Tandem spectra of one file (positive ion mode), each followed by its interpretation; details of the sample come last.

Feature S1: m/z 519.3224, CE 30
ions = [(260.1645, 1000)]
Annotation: Tentative composition C32H43N2O4+. (p = 0.77).
Fragment ions: m/z 260.1645 C16H22NO2+

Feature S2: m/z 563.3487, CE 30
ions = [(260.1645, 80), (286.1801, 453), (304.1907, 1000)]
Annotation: Candidate ion formulas, none certain: C34H47N2O5+ (score 0.10, explains 100%).

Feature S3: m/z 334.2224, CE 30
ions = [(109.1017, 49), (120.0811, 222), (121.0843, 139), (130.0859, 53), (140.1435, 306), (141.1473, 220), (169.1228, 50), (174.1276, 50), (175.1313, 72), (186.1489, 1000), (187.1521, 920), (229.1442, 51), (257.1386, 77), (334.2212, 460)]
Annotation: By mass alone: 140.1435 C9H18N+, 120.0811 C8H10N+. Commonly read as 120.0811 (phenylalanine immonium), though other structures fit.

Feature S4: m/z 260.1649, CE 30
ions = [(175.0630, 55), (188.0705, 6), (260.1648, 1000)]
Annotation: [M+H]+ of C16H21NO2; best candidate, uncertain: 2-heptyl-3-hydroxy-4(1H)-Quinolone, CCCCCCCc1nc2ccccc2c(O)c1O. Likely class: Quinolines and derivatives. (p = 0.64).
Structure candidates for C16H21NO2 [M+H]+, most likely first: 2-heptyl-3-hydroxy-4(1H)-Quinolone, CCCCCCCc1nc2ccccc2c(O)c1O (0.64) | 2-heptan-2-yl-3-hydroxy-1H-quinolin-4-one, CCCCCC(C)c1[nH]c2ccccc2c(=O)c1O (0.05) | something else (0.31)
Fragment ions: m/z 260.1648 precursor | m/z 188.0705 C11H10NO2+ (C5H12 lost) | m/z 175.0630 C10H9NO2+•

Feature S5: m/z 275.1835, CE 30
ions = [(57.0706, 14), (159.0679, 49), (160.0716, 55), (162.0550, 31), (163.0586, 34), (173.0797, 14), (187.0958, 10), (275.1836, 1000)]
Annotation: Composition C17H24NO2+; not identified further. The selected precursor is its M+1 isotope peak.

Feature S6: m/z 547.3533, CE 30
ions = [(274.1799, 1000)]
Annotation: C34H47N2O4+; most likely C17H23NO2 as [2M+H]+. No structure assigned. Another ion of the same compound would help confirm this. (p = 0.74).
Fragment ions: m/z 274.1799 C17H24NO2+

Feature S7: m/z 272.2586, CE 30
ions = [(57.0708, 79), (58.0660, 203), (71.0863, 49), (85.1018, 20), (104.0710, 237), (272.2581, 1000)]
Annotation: [M+H]+ of C16H33NO2; probably 2-(Dodecyldimethylammonio)acetate, CCCCCCCCCCCC[N+](C)(C)CC(=O)[O-] or a near isomer. Likely class: Carboxylic acids and derivatives. (p = 0.82).
Structure candidates for C16H33NO2 [M+H]+, most likely first: 2-(Dodecyldimethylammonio)acetate, CCCCCCCCCCCC[N+](C)(C)CC(=O)[O-] (0.82) | something else (0.18)
Fragment ions: m/z 272.2581 precursor | m/z 104.0710 C4H10NO2+ | m/z 85.1018 C6H13+ | m/z 71.0863 C5H11+ | m/z 58.0660 C3H8N+ | m/z 57.0708 C4H9+

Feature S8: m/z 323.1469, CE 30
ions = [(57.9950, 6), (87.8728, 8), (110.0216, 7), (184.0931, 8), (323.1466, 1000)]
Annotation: Composition C15H24NaO6+; not identified further. Another ion of the same compound would help confirm this.

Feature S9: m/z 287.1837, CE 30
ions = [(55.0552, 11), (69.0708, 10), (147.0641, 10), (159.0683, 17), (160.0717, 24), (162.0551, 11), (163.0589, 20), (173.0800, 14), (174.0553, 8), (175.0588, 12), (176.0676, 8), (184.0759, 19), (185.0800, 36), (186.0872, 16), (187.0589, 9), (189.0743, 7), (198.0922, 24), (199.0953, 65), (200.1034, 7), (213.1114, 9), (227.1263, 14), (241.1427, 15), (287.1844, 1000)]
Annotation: Composition C18H24NO2+; not identified further. The selected precursor is its M+1 isotope peak.

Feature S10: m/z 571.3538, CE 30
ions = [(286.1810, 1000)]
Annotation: Possibly a dimer of the ion at 286.1810. Candidate ion formulas, none certain: C36H47N2O4+ (score 0.09, explains 100%).

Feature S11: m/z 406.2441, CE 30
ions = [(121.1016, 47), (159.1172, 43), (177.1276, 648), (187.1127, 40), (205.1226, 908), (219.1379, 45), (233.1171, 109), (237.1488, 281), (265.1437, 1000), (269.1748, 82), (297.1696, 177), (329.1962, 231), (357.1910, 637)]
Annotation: C19H36NO8+; most likely C19H32O8 as [M+NH4]+. No structure assigned. Likely class: Carboxylic acids and derivatives. (p = 0.96).
Fragment ions: m/z 357.1910 C18H29O7+ (CH7NO lost) | m/z 329.1962 C17H29O6+ (C2H7NO2 lost) | m/z 297.1696 C16H25O5+ | m/z 269.1748 C15H25O4+ | m/z 219.1379 C14H19O2+ | m/z 205.1226 C13H17O2+ | m/z 187.1127 C13H15O+ | m/z 177.1276 C12H17O+ | m/z 159.1172 C12H15+ | m/z 121.1016 C9H13+

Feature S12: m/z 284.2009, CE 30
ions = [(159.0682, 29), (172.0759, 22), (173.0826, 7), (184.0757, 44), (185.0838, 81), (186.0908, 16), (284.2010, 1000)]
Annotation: Candidate ion formulas, none certain: C19H26NO+ (score 0.89, explains 79%). If right, neutral C19H25NO, [M+H]+. Assuming C19H26NO+: assigned ions: 186.0908 C12H12NO+, 184.0757 C12H10NO+, 172.0759 C11H10NO+.

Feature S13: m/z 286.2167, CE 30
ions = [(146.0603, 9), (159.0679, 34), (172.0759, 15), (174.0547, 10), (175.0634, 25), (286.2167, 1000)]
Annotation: Tentatively 2-Decyl-1H-quinolin-4-one, CCCCCCCCCCc1cc(=O)c2ccccc2[nH]1 or a related isomer (C19H27NO, [M+H]+). Likely class: Quinolines and derivatives. (p = 0.54).
Structure candidates for C19H27NO [M+H]+, most likely first: 2-Decyl-1H-quinolin-4-one, CCCCCCCCCCc1cc(=O)c2ccccc2[nH]1 (0.54) | something else (0.46)
Fragment ions: m/z 286.2167 precursor | m/z 172.0759 C11H10NO+ | m/z 159.0679 C10H9NO+• | m/z 146.0603 C9H8NO+

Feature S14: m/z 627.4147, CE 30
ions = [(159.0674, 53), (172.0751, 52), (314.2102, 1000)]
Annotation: Composition C40H55N2O4+; not identified further. Another ion of the same compound would help confirm this.

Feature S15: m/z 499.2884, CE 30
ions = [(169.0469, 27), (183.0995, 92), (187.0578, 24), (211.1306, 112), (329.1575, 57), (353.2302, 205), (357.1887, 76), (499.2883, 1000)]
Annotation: Tentatively CCCCCCCC(CC(=O)O)OC(=O)CC(CCCCC)OC1OC(C)C(O)C(O)C1O or a related isomer (C24H44O9, [M+Na]+). Likely class: Fatty Acyls. (p = 0.52).
Structure candidates for C24H44O9 [M+Na]+, most likely first: CCCCCCCC(CC(=O)O)OC(=O)CC(CCCCC)OC1OC(C)C(O)C(O)C1O (0.14) | CCCCCCCC(CC(=O)OC(CCCCC)CC(=O)O)OC1OC(C)C(O)C(O)C1O (in silico) (0.05) | something else (0.81)
Fragment ions: m/z 499.2883 precursor | m/z 357.1887 C16H30NaO7+ | m/z 353.2302 C18H34NaO5+ | m/z 329.1575 C14H26NaO7+ | m/z 211.1306 C10H20NaO3+ | m/z 187.0578 C6H12NaO5+ | m/z 183.0995 C8H16NaO3+ | m/z 169.0469 C6H10NaO4+

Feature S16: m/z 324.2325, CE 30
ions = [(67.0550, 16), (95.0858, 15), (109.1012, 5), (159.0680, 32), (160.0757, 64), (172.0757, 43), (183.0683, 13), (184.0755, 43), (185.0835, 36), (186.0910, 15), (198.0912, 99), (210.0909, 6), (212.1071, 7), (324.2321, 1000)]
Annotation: Candidate ion formulas, none certain: C22H30NO+ (score 0.82, explains 84%). If right, neutral C22H29NO, [M+H]+. Assuming C22H30NO+: fragments: 212.1071 C14H14NO+, 210.0909 C14H12NO+, 198.0912 C13H12NO+, 186.0910 C12H12NO+, 184.0755 C12H10NO+, 172.0757 C11H10NO+, 160.0757 C10H10NO+, 109.1012 C8H13+, 95.0858 C7H11+, 67.0550 C5H7+. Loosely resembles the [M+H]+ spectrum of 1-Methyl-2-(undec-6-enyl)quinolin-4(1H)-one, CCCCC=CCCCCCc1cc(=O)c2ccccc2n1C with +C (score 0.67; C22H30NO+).

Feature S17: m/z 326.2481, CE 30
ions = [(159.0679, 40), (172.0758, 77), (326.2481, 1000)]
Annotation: C22H32NO+; most likely C22H31NO as [M+H]+. No structure assigned. Likely class: Quinolines and derivatives. This scan alone may not settle the call. (p = 0.90).
Structure candidates for C22H31NO [M+H]+, most likely first: 2-[(E)-tridec-4-enyl]-1H-quinolin-4-one, CCCCCCCCC=CCCCc1cc(=O)c2ccccc2[nH]1 (0.30) | something else (0.70)
Fragment ions: m/z 326.2481 precursor | m/z 172.0758 C11H10NO+ | m/z 159.0679 C10H9NO+•

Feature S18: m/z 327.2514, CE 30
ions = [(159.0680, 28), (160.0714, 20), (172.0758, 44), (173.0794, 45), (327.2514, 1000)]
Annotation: C22H32NO+; most likely C22H31NO as [M+H]+. No structure assigned. Likely class: Quinolines and derivatives. The selected precursor is its M+1 isotope peak. (p = 0.83).

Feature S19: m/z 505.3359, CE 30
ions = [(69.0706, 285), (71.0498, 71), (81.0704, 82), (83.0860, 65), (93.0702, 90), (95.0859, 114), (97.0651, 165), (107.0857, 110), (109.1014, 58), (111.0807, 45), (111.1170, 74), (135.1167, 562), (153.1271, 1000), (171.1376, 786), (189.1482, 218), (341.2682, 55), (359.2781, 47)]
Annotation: [M+H]+ of C26H48O9; probably Rha-C10-C10, CCCCCCCC(CC(=O)O)OC(=O)CC(CCCCCCC)OC1OC(C)C(O)C(O)C1O or a near isomer. Likely class: Fatty Acyls. (p = 0.76).
Structure candidates for C26H48O9 [M+H]+, most likely first: Rha-C10-C10, CCCCCCCC(CC(=O)O)OC(=O)CC(CCCCCCC)OC1OC(C)C(O)C(O)C1O (0.76) | something else (0.24)
Fragment ions: m/z 341.2682 C20H37O4+ | m/z 189.1482 C10H21O3+ | m/z 171.1376 C10H19O2+ | m/z 153.1271 C10H17O+ | m/z 135.1167 C10H15+ | m/z 111.1170 C8H15+ | m/z 111.0807 C7H11O+ | m/z 109.1014 C8H13+ | m/z 107.0857 C8H11+ | m/z 97.0651 C6H9O+ | m/z 95.0859 C7H11+ | m/z 93.0702 C7H9+ | m/z 83.0860 C6H11+ | m/z 81.0704 C6H9+ | m/z 71.0498 C4H7O+ | m/z 69.0706 C5H9+
